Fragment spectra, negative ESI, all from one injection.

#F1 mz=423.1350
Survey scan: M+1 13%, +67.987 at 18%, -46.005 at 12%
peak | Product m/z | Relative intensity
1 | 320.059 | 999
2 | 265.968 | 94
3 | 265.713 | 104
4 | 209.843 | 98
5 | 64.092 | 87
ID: Candidate ion formulas, none certain: C26H19N2O4- (45% of fragment height). Eluted at 4.7 min. Energy setting: 30.

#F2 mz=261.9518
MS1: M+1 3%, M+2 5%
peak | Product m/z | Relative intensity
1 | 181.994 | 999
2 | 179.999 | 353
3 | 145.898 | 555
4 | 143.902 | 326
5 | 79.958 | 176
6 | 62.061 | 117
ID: Precursor loses SO3 to 181.994. Eluted at 4.0 min. Energy setting: 30.

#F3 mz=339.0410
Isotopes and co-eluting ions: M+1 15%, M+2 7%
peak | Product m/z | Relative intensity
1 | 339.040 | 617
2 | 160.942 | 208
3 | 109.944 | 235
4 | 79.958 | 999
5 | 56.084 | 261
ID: Likely inorganic or metal-containing ion. Estimated probability 0.65. Eluted at 5.0 min. Energy setting: 30.

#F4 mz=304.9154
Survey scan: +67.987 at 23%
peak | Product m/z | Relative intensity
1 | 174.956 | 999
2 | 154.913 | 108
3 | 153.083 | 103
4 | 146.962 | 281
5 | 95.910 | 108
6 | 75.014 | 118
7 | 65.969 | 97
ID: Likely inorganic or metal-containing ion. Estimated probability 0.65. Eluted at 4.8 min. Energy setting: 30.

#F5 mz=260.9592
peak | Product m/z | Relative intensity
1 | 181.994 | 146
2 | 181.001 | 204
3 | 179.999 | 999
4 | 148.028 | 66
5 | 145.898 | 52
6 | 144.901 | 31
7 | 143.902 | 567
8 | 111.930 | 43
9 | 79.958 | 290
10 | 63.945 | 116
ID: Ion formula probably C4H8NO6P2S-. The selected precursor is its M+1 isotope peak. Estimated probability 0.71. Eluted at 4.1 min. Energy setting: 30.

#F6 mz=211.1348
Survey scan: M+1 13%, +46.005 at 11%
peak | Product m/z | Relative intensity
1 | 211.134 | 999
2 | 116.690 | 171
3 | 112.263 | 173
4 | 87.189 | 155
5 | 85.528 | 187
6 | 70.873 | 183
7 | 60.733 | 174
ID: Ion formula C12H19O3-; adduct and structure open. May be an in-source fragment. Much of the strong signal is not assigned to this ion. Eluted at 4.5 min. Energy setting: 30.

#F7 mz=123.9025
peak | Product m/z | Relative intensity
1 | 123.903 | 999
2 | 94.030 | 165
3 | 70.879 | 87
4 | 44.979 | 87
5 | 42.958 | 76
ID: Likely inorganic or metal-containing ion. Estimated probability 0.65. Eluted at 4.2 min. Energy setting: 30.

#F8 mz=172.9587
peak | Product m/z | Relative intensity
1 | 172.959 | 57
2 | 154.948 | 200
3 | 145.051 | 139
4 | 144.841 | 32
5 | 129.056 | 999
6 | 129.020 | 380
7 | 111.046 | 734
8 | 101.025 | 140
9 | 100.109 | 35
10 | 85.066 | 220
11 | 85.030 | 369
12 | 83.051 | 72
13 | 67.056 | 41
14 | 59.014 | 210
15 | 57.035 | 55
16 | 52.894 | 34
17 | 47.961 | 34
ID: No confident match or formula. The spectrum may be mixed. Eluted at 4.7 min. Energy setting: 30.

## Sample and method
Mass spectrometer: Thermo Orbitrap Exploris 120
Preparation in this study: Milk culture extracted with methanol and methyl tert-butyl ether, filtered 0.22 um; reversed-phase UHPLC (HSS T3) on Orbitrap, full scan m/z 70-1050, positive and negative ESI; Compound Discoverer.
Strain: isolate A40
Group: psychrophile
Treatment: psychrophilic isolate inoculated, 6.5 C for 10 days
Method: negative ion mode
Material: sterilized milk culture
Title: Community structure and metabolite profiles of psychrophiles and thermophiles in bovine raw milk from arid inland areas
